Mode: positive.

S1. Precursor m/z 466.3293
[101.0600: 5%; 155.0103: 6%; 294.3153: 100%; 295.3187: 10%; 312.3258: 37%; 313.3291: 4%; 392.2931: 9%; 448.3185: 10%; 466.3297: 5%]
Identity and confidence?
The ion is C23H49NO6P+. tR 37.2 min.

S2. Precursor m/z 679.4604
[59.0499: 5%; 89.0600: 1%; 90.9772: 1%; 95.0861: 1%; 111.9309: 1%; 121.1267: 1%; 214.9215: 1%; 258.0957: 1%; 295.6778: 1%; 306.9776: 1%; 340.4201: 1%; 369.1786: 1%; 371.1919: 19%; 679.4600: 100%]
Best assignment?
[M+Na]+ of C33H68O12, probably PPG (11), CC(O)COC(C)COC(C)COC(C)COC(C)COC(C)COC(C)COC(C)COC(C)COC(C)COC(C)CO. Likely class: Organooxygen compounds. Another ion of the same compound would help confirm this. tR 37.2 min.
Peak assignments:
  m/z 59.0499 C3H7O+
  m/z 89.0600 C4H9O2+
  m/z 95.0861 C7H11+
  m/z 371.1919 C15H31O10+
  m/z 679.4600 precursor

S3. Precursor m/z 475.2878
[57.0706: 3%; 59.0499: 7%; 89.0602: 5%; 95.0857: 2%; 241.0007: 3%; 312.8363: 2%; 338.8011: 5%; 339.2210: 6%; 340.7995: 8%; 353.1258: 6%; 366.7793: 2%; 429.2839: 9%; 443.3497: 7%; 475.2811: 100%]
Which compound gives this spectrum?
Neutral losses: CH2O2 to 429.2839. Fragments with one fitting formula: 95.0857 C7H11+, 89.0602 C4H9O2+. No formula scored well. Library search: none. tR 37.2 min.

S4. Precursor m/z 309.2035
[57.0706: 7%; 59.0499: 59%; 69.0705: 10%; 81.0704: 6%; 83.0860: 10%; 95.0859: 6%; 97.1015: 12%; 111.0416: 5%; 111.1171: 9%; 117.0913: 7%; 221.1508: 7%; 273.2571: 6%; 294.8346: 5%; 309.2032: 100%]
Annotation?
Tentative composition C16H30NaO4+. tR 37.2 min.
Peak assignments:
  m/z 57.0706 C4H9+
  m/z 59.0499 C3H7O+
  m/z 69.0705 C5H9+
  m/z 81.0704 C6H9+
  m/z 83.0860 C6H11+
  m/z 95.0859 C7H11+
  m/z 97.1015 C7H13+
  m/z 111.0416 C4H8NaO2+
  m/z 111.1171 C8H15+
  m/z 117.0913 C6H13O2+
  m/z 309.2032 precursor
Structure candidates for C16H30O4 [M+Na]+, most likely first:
  0.20 3-butanoyloxydodecanoic acid, CCCCCCCCCC(CC(=O)O)OC(=O)CCC
  0.80 none of these

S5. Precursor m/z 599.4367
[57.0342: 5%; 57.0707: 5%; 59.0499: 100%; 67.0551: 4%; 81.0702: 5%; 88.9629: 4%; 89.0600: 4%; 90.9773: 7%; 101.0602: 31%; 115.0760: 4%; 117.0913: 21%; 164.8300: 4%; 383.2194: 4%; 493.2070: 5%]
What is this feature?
[M+H]+ of C30H62O11; a weak lead is CC(O)COC(C)COC(C)COC(C)COC(C)COCC(C)OCC(C)OCC(C)OCC(C)OCC(C)O or something close to it. tR 37.2 min.
Peak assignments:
  m/z 57.0342 C3H5O+
  m/z 57.0707 C4H9+
  m/z 59.0499 C3H7O+
  m/z 67.0551 C5H7+
  m/z 81.0702 C6H9+
  m/z 89.0600 C4H9O2+
  m/z 101.0602 C5H9O2+
  m/z 115.0760 C6H11O2+
  m/z 117.0913 C6H13O2+
Structure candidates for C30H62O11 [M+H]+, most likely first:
  0.30 PPG (10), CC(O)COC(C)COC(C)COC(C)COC(C)COC(C)COC(C)COC(C)COC(C)COC(C)CO
  0.13 CC(O)COC(C)COC(C)COC(C)COC(C)COCC(C)OCC(C)OCC(C)OCC(C)OCC(C)O
  0.57 none of these

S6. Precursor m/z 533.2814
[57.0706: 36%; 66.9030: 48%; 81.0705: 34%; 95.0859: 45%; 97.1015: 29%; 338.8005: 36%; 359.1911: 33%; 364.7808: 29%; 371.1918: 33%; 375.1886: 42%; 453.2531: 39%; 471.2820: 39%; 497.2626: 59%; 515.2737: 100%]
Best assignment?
Neutral losses: H2O to 515.2737, 2 H2O to 497.2626. Fragments with one fitting formula: 97.1015 C7H13+, 95.0859 C7H11+, 81.0705 C6H9+. No formula scored well. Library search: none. tR 37.1 min.

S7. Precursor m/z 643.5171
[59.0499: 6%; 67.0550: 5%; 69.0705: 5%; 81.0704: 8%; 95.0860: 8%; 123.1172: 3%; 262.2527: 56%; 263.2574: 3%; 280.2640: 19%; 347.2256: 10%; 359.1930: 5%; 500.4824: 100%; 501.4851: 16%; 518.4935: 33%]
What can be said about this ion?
The ion is C36H72N2O5P+. tR 37.2 min.

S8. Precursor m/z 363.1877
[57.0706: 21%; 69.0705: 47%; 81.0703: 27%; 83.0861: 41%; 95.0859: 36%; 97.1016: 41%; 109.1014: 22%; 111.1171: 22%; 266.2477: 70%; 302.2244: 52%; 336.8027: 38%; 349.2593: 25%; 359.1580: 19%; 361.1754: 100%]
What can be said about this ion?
Fragments with one fitting formula: 111.1171 C8H15+, 109.1014 C8H13+, 97.1016 C7H13+, 95.0859 C7H11+, 83.0861 C6H11+, 81.0703 C6H9+, 69.0705 C5H9+. No formula scored well. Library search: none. tR 37.2 min.

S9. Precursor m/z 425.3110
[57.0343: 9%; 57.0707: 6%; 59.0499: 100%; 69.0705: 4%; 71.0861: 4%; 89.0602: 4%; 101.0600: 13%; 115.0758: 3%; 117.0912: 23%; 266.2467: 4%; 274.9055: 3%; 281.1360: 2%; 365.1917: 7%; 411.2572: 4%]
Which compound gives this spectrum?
[M+H]+ of C21H44O8, probably PPG (7), CC(O)COC(C)COC(C)COC(C)COC(C)COC(C)COC(C)CO. Likely class: Organooxygen compounds. tR 37.2 min.
Peak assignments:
  m/z 57.0343 C3H5O+
  m/z 57.0707 C4H9+
  m/z 59.0499 C3H7O+
  m/z 69.0705 C5H9+
  m/z 71.0861 C5H11+
  m/z 101.0600 C5H9O2+
  m/z 117.0912 C6H13O2+
Structure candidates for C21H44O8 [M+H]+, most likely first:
  0.70 PPG (7), CC(O)COC(C)COC(C)COC(C)COC(C)COC(C)COC(C)CO
  0.30 none of these

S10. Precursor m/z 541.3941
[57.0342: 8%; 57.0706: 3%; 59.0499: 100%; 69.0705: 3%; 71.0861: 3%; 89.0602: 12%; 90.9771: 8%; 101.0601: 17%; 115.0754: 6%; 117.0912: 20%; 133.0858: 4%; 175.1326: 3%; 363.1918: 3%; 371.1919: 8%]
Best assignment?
[M+H]+ of C27H56O10; best candidate, uncertain: PPG (9), CC(O)COC(C)COC(C)COC(C)COC(C)COC(C)COC(C)COC(C)COC(C)CO. Likely class: Organooxygen compounds. tR 37.2 min.
Peak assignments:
  m/z 57.0342 C3H5O+
  m/z 59.0499 C3H7O+
  m/z 89.0602 C4H9O2+
  m/z 101.0601 C5H9O2+
  m/z 115.0754 C6H11O2+
  m/z 117.0912 C6H13O2+
  m/z 371.1919 C15H31O10+
Structure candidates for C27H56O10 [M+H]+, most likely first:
  0.62 PPG (9), CC(O)COC(C)COC(C)COC(C)COC(C)COC(C)COC(C)COC(C)COC(C)CO
  0.38 none of these

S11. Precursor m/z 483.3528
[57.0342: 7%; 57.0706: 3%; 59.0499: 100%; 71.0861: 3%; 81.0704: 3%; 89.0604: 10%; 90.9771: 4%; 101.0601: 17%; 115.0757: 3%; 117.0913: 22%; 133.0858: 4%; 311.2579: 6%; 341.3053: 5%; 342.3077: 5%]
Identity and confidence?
[M+H]+ of C24H50O9; probably PPG (8), CC(O)COC(C)COC(C)COC(C)COC(C)COC(C)COC(C)COC(C)CO or a near isomer. tR 37.2 min.
Peak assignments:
  m/z 57.0342 C3H5O+
  m/z 59.0499 C3H7O+
  m/z 89.0604 C4H9O2+
  m/z 101.0601 C5H9O2+
  m/z 117.0913 C6H13O2+
  m/z 133.0858 C6H13O3+
  m/z 341.3053 C21H41O3+
Structure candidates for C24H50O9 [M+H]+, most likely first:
  0.21 PPG (8), CC(O)COC(C)COC(C)COC(C)COC(C)COC(C)COC(C)COC(C)CO
  0.12 CC(O)COC(C)COC(C)COC(C)COCC(C)OCC(C)OCC(C)OCC(C)O
  0.67 none of these

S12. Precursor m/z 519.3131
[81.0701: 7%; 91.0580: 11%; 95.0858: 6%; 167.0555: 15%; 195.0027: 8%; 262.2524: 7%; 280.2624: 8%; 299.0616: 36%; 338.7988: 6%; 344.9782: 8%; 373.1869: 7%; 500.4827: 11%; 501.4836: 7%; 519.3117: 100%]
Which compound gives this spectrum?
Likely siloxane background ion. This scan alone may not settle the call. tR 37.2 min.

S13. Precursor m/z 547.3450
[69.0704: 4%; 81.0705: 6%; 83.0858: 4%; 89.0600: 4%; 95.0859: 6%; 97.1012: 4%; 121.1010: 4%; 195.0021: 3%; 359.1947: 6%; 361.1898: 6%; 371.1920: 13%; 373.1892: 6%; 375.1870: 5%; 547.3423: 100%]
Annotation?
Fragments with one fitting formula: 97.1012 C7H13+, 95.0859 C7H11+, 89.0600 C4H9O2+, 83.0858 C6H11+, 81.0705 C6H9+, 69.0704 C5H9+. No formula scored well. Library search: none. tR 37.1 min.

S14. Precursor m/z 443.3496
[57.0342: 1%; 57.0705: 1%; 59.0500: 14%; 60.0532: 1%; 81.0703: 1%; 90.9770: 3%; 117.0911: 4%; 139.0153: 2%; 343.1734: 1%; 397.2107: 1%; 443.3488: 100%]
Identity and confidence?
Fragments with one fitting formula: 117.0911 C6H13O2+, 81.0703 C6H9+, 57.0705 C4H9+, 57.0342 C3H5O+. No formula scored well. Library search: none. tR 37.2 min.

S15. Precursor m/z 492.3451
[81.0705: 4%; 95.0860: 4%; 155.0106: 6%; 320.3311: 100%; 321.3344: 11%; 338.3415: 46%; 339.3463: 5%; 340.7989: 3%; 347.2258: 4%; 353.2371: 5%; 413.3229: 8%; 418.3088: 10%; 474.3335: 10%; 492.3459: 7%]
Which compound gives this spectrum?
The ion is C25H51NO6P+. tR 37.2 min.

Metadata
Source: Vulcanidas insolatus
Mass spectrometer: Q Exactive
Preparation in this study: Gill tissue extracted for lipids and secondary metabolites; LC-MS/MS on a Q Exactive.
Sample metadata: material: gill tissue
Study: Bathymodiolus comp
